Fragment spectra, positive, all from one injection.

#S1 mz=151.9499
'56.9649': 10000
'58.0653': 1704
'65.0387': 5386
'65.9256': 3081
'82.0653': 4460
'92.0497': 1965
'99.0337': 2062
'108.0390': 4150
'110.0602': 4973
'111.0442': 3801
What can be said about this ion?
No confident formula. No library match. Energy setting: 50.

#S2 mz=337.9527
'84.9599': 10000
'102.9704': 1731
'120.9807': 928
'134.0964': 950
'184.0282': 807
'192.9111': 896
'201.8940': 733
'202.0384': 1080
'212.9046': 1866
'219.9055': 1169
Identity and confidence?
Reads as inorganic or metal-containing ion. (p = 0.80). Energy setting: 40.

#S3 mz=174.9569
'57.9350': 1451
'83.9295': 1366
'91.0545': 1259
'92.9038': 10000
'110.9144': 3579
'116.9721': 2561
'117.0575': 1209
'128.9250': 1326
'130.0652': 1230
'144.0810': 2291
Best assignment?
Reads as inorganic or metal-containing ion. (p = 0.80). Energy setting: 50.

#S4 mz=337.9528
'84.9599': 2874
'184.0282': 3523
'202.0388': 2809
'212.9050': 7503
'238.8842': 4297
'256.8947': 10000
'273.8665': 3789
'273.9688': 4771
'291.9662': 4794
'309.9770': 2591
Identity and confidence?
Reads as inorganic or metal-containing ion. (p = 0.80). Energy setting: 25.

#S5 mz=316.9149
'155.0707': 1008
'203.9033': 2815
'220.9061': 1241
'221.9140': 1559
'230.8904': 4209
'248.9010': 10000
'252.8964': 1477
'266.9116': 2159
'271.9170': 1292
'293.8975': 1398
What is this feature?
Reads as inorganic or metal-containing ion. (p = 0.80). Energy setting: 25.

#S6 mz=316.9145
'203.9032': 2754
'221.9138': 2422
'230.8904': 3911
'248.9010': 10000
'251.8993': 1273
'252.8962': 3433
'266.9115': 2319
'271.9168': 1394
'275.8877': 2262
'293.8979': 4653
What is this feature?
Reads as inorganic or metal-containing ion. (p = 0.80). Energy setting: 20.

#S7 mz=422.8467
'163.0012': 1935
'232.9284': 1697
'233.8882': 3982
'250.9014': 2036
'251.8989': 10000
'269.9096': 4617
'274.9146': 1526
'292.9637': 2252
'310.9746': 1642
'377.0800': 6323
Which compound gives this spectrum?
Reads as inorganic or metal-containing ion. (p = 0.80). Energy setting: 20.

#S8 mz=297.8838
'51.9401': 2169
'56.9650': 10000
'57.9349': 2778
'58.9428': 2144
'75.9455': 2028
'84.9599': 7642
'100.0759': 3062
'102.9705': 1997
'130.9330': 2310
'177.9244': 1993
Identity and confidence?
Reads as inorganic or metal-containing ion. (p = 0.65). Energy setting: 80.

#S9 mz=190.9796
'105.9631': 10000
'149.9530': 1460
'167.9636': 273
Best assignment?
Reads as inorganic or metal-containing ion. (p = 0.80). Energy setting: 25.

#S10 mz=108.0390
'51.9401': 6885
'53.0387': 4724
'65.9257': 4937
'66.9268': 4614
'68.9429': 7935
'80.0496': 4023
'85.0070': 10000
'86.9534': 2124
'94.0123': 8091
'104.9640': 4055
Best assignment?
No confident formula. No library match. Energy setting: 50.

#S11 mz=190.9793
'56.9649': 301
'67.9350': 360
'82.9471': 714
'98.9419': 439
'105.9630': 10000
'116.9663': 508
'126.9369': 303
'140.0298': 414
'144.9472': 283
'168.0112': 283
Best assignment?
Reads as inorganic or metal-containing ion. This scan alone may not settle the call. (p = 0.78). Energy setting: 50.

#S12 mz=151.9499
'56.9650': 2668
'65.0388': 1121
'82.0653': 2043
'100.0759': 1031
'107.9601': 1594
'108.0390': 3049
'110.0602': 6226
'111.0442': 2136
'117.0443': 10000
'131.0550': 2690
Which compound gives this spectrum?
Neutral losses: CO2 to 107.9601. No confident formula. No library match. Energy setting: 40.

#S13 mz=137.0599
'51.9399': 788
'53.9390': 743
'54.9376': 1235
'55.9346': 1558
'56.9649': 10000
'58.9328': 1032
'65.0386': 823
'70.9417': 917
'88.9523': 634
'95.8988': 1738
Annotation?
C8H9O2+; most likely C8H8O2 as [M+H]+. No structure assigned. Much of the strong signal is not assigned to this ion. Energy setting: 80.

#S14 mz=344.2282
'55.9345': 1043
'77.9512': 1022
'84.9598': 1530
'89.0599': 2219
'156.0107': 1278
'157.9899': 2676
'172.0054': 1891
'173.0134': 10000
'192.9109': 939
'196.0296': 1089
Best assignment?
Tentative composition C14H34NO8+. Much of the strong signal is not assigned to this ion. Energy setting: 60.

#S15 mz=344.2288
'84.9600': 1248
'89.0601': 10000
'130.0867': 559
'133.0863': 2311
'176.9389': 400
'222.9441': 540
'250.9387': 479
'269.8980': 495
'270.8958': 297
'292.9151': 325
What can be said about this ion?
Tentative composition C14H34NO8+. Another ion of the same compound would help confirm this. (p = 0.81). Energy setting: 40.

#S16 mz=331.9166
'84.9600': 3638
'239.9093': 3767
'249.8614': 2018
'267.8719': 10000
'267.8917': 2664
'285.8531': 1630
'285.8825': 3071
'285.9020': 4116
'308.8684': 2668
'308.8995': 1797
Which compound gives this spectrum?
Reads as inorganic or metal-containing ion. (p = 0.80). Energy setting: 25.

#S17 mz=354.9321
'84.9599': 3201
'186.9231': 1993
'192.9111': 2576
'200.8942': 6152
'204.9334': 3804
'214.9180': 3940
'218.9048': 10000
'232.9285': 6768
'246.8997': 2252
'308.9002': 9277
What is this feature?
Reads as inorganic or metal-containing ion. (p = 0.80). Energy setting: 40.

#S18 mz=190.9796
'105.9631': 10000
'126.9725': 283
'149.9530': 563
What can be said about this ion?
Reads as inorganic or metal-containing ion. (p = 0.80). Energy setting: 30.

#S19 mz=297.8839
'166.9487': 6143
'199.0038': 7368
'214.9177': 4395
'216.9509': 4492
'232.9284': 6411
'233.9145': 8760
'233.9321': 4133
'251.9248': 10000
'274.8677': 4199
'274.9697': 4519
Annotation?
Reads as inorganic or metal-containing ion. (p = 0.80). Energy setting: 25.

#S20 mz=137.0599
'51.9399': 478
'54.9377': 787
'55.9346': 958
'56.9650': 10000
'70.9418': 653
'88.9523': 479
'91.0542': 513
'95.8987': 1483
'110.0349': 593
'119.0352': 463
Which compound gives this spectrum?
C8H9O2+; most likely C8H8O2 as [M+H]+. No structure assigned. Much of the strong signal is not assigned to this ion. Energy setting: 60.

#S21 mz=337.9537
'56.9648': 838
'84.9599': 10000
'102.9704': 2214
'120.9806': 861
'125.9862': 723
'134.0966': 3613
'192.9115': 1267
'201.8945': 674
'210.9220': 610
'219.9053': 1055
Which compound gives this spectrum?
Reads as inorganic or metal-containing ion. (p = 0.80). Energy setting: 50.

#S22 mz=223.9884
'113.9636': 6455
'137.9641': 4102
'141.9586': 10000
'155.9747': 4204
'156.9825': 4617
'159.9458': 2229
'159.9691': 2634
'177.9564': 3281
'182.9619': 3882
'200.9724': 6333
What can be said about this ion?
Reads as inorganic or metal-containing ion. (p = 0.80). Energy setting: 20.

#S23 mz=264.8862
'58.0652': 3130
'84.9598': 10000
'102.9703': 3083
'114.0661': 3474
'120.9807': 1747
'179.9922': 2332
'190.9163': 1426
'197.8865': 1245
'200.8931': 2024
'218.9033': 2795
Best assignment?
Reads as inorganic or metal-containing ion. (p = 0.65). Energy setting: 40.

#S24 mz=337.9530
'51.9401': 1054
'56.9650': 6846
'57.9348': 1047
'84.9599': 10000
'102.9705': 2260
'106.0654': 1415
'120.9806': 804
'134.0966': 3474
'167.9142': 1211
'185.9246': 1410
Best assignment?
Reads as inorganic or metal-containing ion. (p = 0.65). Energy setting: 80.

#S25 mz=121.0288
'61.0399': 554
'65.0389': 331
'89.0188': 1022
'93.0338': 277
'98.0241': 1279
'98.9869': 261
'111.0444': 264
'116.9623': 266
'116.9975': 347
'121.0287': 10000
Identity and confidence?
Neutral losses: CO to 93.0338. The ion is C7H5O2+. Energy setting: 15.

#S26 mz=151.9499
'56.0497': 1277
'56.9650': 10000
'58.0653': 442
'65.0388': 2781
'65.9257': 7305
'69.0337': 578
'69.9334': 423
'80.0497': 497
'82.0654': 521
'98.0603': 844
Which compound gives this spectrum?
No confident formula. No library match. Energy setting: 80.

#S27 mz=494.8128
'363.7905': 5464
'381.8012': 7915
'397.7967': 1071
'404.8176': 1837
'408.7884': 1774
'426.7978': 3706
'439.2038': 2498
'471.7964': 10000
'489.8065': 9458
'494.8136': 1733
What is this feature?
Reads as inorganic or metal-containing ion. This scan alone may not settle the call. (p = 0.78). Energy setting: 20.

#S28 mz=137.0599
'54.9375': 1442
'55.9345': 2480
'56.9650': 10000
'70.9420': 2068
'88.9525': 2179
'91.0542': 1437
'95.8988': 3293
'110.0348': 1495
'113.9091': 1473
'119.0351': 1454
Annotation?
Neutral losses: CH2O2 to 91.0542. Tentative composition C8H9O2+. Much of the strong signal is not assigned to this ion. Energy setting: 40.

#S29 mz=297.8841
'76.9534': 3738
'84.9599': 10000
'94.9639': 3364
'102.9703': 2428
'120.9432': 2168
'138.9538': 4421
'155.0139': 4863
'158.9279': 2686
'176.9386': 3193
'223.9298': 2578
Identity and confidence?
Reads as inorganic or metal-containing ion. (p = 0.80). Energy setting: 50.

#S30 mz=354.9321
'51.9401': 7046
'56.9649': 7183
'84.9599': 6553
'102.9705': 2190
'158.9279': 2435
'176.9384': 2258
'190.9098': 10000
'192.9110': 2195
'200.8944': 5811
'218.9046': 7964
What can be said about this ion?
Reads as inorganic or metal-containing ion. (p = 0.80). Energy setting: 80.

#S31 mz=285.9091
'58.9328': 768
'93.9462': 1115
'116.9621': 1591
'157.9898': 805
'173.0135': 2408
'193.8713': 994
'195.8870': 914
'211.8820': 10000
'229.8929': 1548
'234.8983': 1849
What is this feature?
Reads as inorganic or metal-containing ion. (p = 0.80). Energy setting: 50.

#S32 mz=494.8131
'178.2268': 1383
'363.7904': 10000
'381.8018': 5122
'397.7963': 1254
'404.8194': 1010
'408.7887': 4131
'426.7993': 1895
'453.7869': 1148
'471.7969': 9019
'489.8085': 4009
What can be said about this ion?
Reads as inorganic or metal-containing ion. (p = 0.80). Energy setting: 25.

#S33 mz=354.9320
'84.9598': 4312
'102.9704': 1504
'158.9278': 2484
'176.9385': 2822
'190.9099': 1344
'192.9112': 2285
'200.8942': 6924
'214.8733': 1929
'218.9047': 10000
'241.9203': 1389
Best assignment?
Reads as inorganic or metal-containing ion. (p = 0.80). Energy setting: 60.

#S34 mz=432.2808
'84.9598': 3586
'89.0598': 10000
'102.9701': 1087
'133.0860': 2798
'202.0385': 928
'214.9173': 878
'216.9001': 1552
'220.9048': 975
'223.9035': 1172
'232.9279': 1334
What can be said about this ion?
Tentative composition C18H42NO10+. (p = 0.52). Energy setting: 40.

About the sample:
Organism listed for the study: Homo sapiens
Title: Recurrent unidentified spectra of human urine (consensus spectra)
